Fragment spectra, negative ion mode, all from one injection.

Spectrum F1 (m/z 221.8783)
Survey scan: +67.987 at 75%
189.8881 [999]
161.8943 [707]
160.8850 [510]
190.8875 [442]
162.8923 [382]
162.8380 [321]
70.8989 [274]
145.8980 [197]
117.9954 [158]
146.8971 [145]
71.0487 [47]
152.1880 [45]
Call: Likely inorganic or metal-containing ion. (p = 0.80). Retention time: 2106 s. CE 21.5.

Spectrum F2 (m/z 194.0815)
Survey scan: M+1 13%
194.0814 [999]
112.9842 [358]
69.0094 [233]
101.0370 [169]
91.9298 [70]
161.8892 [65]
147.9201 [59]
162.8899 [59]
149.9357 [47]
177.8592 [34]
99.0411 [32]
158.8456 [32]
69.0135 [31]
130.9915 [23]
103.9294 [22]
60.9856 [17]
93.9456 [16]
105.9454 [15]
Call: Likely inorganic or metal-containing ion. A better scan would help confirm this. (p = 0.78). Retention time: 2106 s. CE 21.5.

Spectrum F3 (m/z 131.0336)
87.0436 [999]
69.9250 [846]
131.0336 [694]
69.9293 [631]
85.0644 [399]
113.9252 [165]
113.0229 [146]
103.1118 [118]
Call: Precursor loses CO2 to 87.0436. The spectrum may be mixed. Retention time: 2105 s. CE 21.5.

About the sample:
Species: Solanum lycopersicum
Instrument: Thermo Q Exactive Plus Orbitrap
This injection: material: roots; strain: Moneymaker; method: C30 reversed phase, negative mode; extract: isopropanol/chloroform/methanol lipid extraction; treatment: hypoxia (48 h waterlogging); chromatography: Reversed phase; Thermo Accucore C30 (150 x 2.1mm,2.6um)
Dataset: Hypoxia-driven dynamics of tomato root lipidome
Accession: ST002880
